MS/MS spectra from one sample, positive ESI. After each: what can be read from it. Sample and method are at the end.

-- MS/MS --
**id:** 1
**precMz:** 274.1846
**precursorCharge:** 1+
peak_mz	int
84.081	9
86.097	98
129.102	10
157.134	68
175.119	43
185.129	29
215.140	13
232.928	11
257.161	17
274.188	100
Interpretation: By mass alone: 86.097 C5H12N+, 84.081 C5H10N+. Possible markers: 86.097 (leucine or isoleucine immonium). Eluted at 46 s.

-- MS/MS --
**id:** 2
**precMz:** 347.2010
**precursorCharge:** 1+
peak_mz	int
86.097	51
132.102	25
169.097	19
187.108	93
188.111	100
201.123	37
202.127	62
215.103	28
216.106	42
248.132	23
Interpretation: Likely formula C15H27N3O6 ([M+H]+, ion C15H28N3O6+). What was isolated is the M+1 isotope of that ion. Eluted at 121 s.

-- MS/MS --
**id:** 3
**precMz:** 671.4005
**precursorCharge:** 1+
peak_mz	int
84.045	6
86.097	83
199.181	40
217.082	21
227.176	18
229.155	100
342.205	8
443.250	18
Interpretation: By mass alone: 86.097 C5H12N+, 84.045 C4H6NO+. Possible markers: 86.097 (leucine or isoleucine immonium). Eluted at 160 s.

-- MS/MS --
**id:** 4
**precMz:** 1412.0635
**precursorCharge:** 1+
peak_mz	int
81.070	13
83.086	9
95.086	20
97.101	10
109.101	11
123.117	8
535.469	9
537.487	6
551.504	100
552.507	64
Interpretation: Ion formula C76H153N2O16P2+; adduct and structure open. This ion alone may not settle the call. Some main peaks are unassigned, so the spectrum may be mixed. Eluted at 334 s.

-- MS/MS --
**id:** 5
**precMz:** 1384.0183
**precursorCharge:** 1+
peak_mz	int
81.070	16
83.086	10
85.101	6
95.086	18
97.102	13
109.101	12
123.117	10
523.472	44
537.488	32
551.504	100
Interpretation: By mass alone: 123.117 C9H15+, 109.101 C8H13+, 97.102 C7H13+, 95.086 C7H11+, 85.101 C6H13+, 83.086 C6H11+, 81.070 C6H9+. Eluted at 336 s.

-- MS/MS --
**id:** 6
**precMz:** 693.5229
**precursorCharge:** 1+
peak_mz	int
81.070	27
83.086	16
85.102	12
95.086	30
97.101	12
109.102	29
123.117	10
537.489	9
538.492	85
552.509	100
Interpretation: Ion formula C37H75NO8P+; adduct and structure open. What was isolated is the M+1 isotope of that ion. Eluted at 397 s.

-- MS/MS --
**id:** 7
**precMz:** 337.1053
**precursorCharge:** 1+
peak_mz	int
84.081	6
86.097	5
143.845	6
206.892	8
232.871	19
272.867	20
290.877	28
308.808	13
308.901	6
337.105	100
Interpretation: By mass alone: 86.097 C5H12N+, 84.081 C5H10N+. Possible markers: 86.097 (leucine or isoleucine immonium), 84.081 (lysine or pipecolate immonium). Eluted at 470 s.

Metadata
Species: Bacillus subtilis
Mass spectrometer: Q Exactive
Project: Bacillus-Fungus interaction IV
Keywords: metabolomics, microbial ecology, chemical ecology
